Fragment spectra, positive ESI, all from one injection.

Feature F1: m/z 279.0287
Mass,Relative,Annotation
179.0493,44,C13H7O+ loss of C3O4
185.9550,4,
195.0442,47,C13H7O2+ loss of C3O3
207.0442,40,
223.0391,32,
250.0501,7,
251.0341,100,
269.0445,6,
279.0290,7,precursor
Likely formula C16H6O5 ([M+H]+, ion C16H7O5+). Eluted at 2840 s.
Candidates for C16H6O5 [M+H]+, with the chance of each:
  5% naphtho[3,2-e][2]benzofuran-1,3,6,11-tetrone, O=c1oc(=O)c2c1ccc1c(=O)c3ccccc3c(=O)c12
  5% naphtho[2,3-f][2]benzofuran-1,3,5,10-tetrone, O=c1oc(=O)c2cc3c(=O)c4ccccc4c(=O)c3cc12
  90% not listed

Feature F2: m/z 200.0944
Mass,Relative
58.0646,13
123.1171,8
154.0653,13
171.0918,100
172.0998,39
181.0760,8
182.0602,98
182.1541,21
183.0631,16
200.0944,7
Precursor loses CO to 172.0998. Eluted at 2753 s.

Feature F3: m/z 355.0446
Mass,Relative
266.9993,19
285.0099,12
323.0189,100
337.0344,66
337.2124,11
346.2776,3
Precursor loses H2O to 337.0344, CH4O to 323.0189. Tentative formulas, best first: C19H10ClF2N2O+, score 0.52; C18H11O8+, score 0.48. Top candidate: [M+H]+ of C19H9ClF2N2O. Eluted at 2802 s.

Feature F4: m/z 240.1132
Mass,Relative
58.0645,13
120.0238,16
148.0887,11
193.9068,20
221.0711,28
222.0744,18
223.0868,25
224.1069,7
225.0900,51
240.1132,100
Best ion formula, uncertain: C14H14N3O+. Eluted at 2799 s.

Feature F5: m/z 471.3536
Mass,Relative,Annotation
209.1650,17,C12H21N2O+
210.1490,15,C12H20NO2+
227.1755,6,C12H23N2O2+
245.1861,11,C12H25N2O3+
336.2283,10,C20H32O4+•
337.2123,21,
343.3069,19,C18H39N4O2+
435.3333,31,C24H43N4O3+ loss of 2 H2O
436.0301,6,
453.3438,100,C24H45N4O4+ loss of H2O
Tentatively NCCCCCCNC(=O)CCCCC(=O)NCCCCCCNC(=O)CCCCC(=O)O or a related isomer (C24H46N4O5, [M+H]+). Likely class: Fatty Acyls. Eluted at 2844 s.
Candidates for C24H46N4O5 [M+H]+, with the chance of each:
  44% NCCCCCCNC(=O)CCCCC(=O)NCCCCCCNC(=O)CCCCC(=O)O
  56% not listed

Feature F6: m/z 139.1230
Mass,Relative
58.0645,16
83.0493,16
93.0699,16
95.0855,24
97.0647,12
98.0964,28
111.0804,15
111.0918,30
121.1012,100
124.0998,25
Best ion formula, uncertain: C8H15N2+. Some main peaks are unassigned, so the spectrum may be mixed. Eluted at 2747 s.

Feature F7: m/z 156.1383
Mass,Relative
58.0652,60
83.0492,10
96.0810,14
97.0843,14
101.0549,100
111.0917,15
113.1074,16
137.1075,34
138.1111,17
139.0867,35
The ion is C9H18NO+. Some main peaks are unassigned, so the spectrum may be mixed. Eluted at 2685 s.

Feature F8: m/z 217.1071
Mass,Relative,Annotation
111.0441,5,C6H7O2+
111.0805,4,
155.0704,100,C8H11O3+ loss of C2H6O2
173.0810,48,C8H13O4+ loss of C2H4O
199.0967,46,C10H15O4+ loss of H2O
Best ion formula, uncertain: C10H17O5+. The call may need more than this one scan. Eluted at 2726 s.
Candidates, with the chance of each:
  10% bis(2-hydroxyethyl) hexanedioate, O=C(CCCCC(=O)OCCO)OCCO as [M+H-H2O]+
  10% Lactone G (AA-DEG), O=C1CCCCC(=O)OCCOCCO1 as [M+H]+
  7% 6-[2-(2-hydroxyethoxy)ethoxy]-6-oxohexanoic acid, O=C(O)CCCCC(=O)OCCOCCO as [M+H-H2O]+
  73% not listed

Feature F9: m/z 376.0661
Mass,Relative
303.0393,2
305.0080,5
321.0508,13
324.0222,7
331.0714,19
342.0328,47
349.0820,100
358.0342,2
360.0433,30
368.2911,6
Reads as metal adduct ion. Eluted at 2792 s.

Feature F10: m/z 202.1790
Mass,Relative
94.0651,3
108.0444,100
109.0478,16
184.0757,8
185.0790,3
Best ion formula, uncertain: C11H24NO2+. Eluted at 2669 s.

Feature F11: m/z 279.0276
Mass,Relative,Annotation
179.0493,58,C13H7O+ loss of C3O4
185.9550,98,
195.0442,49,C13H7O2+ loss of C3O3
207.0441,56,
223.0391,27,
250.0500,11,
251.0341,100,
261.9866,5,
269.0443,6,
279.0289,10,precursor
Likely formula C16H6O5 ([M+H]+, ion C16H7O5+). Eluted at 2638 s.
Candidates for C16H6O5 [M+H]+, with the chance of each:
  5% naphtho[3,2-e][2]benzofuran-1,3,6,11-tetrone, O=c1oc(=O)c2c1ccc1c(=O)c3ccccc3c(=O)c12
  5% naphtho[2,3-f][2]benzofuran-1,3,5,10-tetrone, O=c1oc(=O)c2cc3c(=O)c4ccccc4c(=O)c3cc12
  90% not listed

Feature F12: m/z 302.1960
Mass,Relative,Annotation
123.1170,11,C9H15+
145.0497,3,
162.0763,18,C6H12NO4+
184.1698,4,
202.1075,100,C9H16NO4+
241.1436,3,
246.1338,7,C11H20NO5+ loss of C4H8
Likely CC1(C)CC(O)CC(C)(C)N1CCOC(=O)CCC(=O)O (C15H27NO5, [M+H]+). Eluted at 2697 s.
Candidates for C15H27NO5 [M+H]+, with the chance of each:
  72% CC1(C)CC(O)CC(C)(C)N1CCOC(=O)CCC(=O)O
  28% not listed

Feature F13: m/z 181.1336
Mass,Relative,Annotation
58.0646,11,C3H8N+
98.0966,13,C6H12N+ loss of C4H5NO
105.0335,11,
109.0761,12,C6H9N2+ loss of C4H8O
110.0839,26,
111.0918,100,C6H11N2+ loss of C4H6O
138.1153,77,
139.1231,17,C8H15N2+ loss of C2H2O
163.1119,9,
164.0900,13,
Likely formula C10H16N2O ([M+H]+, ion C10H17N2O+). Eluted at 2710 s.

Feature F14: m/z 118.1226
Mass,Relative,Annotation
72.0807,2,
98.0964,3,
99.0998,12,
100.1121,100,C6H14N+ loss of H2O
101.1154,29,
Tentatively N,N-Diethylethanolamine, CCN(CC)CCO or a related isomer (C6H15NO, [M+H]+). Eluted at 2676 s.
Candidates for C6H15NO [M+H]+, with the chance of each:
  29% N,N-Diethylethanolamine, CCN(CC)CCO
  71% not listed

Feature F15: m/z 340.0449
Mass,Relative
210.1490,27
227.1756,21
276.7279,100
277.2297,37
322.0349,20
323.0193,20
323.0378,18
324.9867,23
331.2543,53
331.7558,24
Precursor loses NH3 to 323.0193, H2O to 322.0349. Eluted at 2850 s.

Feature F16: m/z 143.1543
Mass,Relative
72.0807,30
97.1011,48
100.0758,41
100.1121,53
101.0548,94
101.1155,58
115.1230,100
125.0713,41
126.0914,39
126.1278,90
Likely formula C8H18N2 ([M+H]+, ion C8H19N2+). Some main peaks are unassigned, so the spectrum may be mixed. Eluted at 2680 s.

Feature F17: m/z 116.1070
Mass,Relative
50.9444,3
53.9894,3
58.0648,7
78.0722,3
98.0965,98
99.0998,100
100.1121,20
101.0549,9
The ion is C6H14NO+. Eluted at 2683 s.

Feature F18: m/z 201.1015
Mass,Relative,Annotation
94.0651,2,
108.0444,100,C6H6NO+ loss of C6H7N
184.0758,11,C12H10NO+ loss of NH3
201.1023,7,precursor
Tentatively 4,4`-Oxydianiline, Nc1ccc(Oc2ccc(N)cc2)cc1 or a related isomer (C12H12N2O, [M+H]+). Likely class: Benzene and substituted derivatives. Eluted at 2662 s.
Candidates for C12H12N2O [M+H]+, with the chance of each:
  30% 4,4`-Oxydianiline, Nc1ccc(Oc2ccc(N)cc2)cc1
  70% not listed

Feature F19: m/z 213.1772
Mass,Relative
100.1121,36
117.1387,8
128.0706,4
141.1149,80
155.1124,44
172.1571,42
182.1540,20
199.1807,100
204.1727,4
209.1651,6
No confident match or formula. Eluted at 2642 s.

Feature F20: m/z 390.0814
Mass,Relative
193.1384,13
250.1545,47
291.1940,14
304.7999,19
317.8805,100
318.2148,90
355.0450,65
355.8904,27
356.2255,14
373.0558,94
Precursor loses NH3 to 373.0558, H2O + NH3 to 355.0450. Eluted at 2849 s.

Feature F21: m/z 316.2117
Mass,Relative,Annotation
115.0391,18,C5H7O3+
123.1170,100,C9H15+
128.1072,12,C7H14NO+
133.0495,5,C5H9O4+
184.1698,53,C11H22NO+
201.1022,12,
216.1234,7,C10H18NO4+
255.1592,40,C14H23O4+ loss of C2H7NO
260.1500,6,C12H22NO5+ loss of C4H8
307.0894,6,
Likely formula C16H29NO5 ([M+H]+, ion C16H30NO5+). Likely class: Fatty Acyls. Eluted at 2815 s.
Candidates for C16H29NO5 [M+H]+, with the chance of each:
  44% COC(=O)CCC(=O)OCCN1C(C)(C)CC(O)CC1(C)C
  12% C=C(CC(=O)OC)OOCCN1C(C)(C)CC(O)CC1(C)C
  4% COC(=O)CCC(=O)OCCN1C(C)(C)CCC(O)C1(C)C
  40% not listed

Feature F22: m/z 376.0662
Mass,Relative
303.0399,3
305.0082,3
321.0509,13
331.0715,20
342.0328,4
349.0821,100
Reads as metal adduct ion. Eluted at 2716 s.

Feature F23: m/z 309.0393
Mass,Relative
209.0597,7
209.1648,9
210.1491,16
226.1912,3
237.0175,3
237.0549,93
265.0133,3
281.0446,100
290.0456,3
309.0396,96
Precursor loses CO to 281.0446. Tentative formulas, best first: C9H15N2O6P2+, score 0.09. Eluted at 2725 s.

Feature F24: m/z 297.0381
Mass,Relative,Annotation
105.0335,11,
175.0025,100,
215.9716,4,
223.0390,2,
224.0424,11,
240.0372,2,
253.0496,9,C15H9O4+ loss of CO2
268.0321,4,
279.0288,76,
280.0321,2,
Likely formula C16H8O6 ([M+H]+, ion C16H9O6+). Eluted at 2618 s.

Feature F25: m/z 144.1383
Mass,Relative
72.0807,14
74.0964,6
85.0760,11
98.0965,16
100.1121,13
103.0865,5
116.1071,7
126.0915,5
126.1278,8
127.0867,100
Likely formula C8H17NO ([M+H]+, ion C8H18NO+). Some main peaks are unassigned, so the spectrum may be mixed. Eluted at 2682 s.

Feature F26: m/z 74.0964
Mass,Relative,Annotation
51.2341,15,
55.9304,14,
58.0646,100,C3H8N+ loss of CH4
58.7519,14,
60.3113,13,
62.4740,15,
69.8335,19,
The ion is C4H12N+. Likely class: Organonitrogen compounds. Eluted at 2691 s.
Candidates, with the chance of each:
  15% Sec-Butylamine, CCC(C)N as [M+H]+
  13% Diethylamine, CCNCC as [M+H]+
  13% N-Butylamine, CCCCN as [M+H]+
  10% Isobutylamine, CC(C)CN as [M+H]+
  10% Tetramethylammonium, C[N+](C)(C)C as [M]+
  39% not listed

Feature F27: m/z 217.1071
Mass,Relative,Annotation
111.0441,7,C6H7O2+
111.0805,3,
155.0704,100,C8H11O3+ loss of C2H6O2
159.0654,4,
173.0810,43,C8H13O4+ loss of C2H4O
199.0966,45,C10H15O4+ loss of H2O
Best ion formula, uncertain: C10H17O5+. The call may need more than this one scan. Eluted at 2786 s.
Candidates, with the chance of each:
  10% bis(2-hydroxyethyl) hexanedioate, O=C(CCCCC(=O)OCCO)OCCO as [M+H-H2O]+
  10% Lactone G (AA-DEG), O=C1CCCCC(=O)OCCOCCO1 as [M+H]+
  7% 6-[2-(2-hydroxyethoxy)ethoxy]-6-oxohexanoic acid, O=C(O)CCCCC(=O)OCCOCCO as [M+H-H2O]+
  73% not listed

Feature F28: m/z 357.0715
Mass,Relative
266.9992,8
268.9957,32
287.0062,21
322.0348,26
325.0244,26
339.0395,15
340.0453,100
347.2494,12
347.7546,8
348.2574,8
Precursor loses NH3 to 340.0453, H2O + NH3 to 322.0348. Tentative formulas, best first: C17H13N2O7+, score 0.91. Top candidate: [M+H]+ of C17H12N2O7. Eluted at 2809 s.

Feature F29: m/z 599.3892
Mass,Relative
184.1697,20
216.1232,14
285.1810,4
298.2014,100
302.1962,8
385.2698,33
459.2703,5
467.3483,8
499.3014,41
Tentative formulas, best first: C31H55N2O9+, score 0.12. Eluted at 2845 s.

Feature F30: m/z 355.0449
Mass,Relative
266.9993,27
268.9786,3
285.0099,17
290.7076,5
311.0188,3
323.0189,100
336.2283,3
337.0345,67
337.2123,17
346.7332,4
Precursor loses H2O to 337.0345, CH4O to 323.0189. Tentative formulas, best first: C19H10ClF2N2O+, score 0.97. Top candidate: [M+H]+ of C19H9ClF2N2O. Eluted at 2733 s.

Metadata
Source given for the study: environmental samples
Mass spectrometer: LTQ Orbitrap Velos Pro
Preparation in this study: Filtered stream water, nano-HPLC on in-house C18 column (ACN/water/formic acid gradient), LTQ Orbitrap Velos Pro, positive ESI, data-dependent top 5 CID MS2.
Health: hydraulic fracturing impacted
Material: stream water
Treatment: DBNPA biocide
Time: day 21
Setting: Laurel stream
Microcosm type: biotic
Data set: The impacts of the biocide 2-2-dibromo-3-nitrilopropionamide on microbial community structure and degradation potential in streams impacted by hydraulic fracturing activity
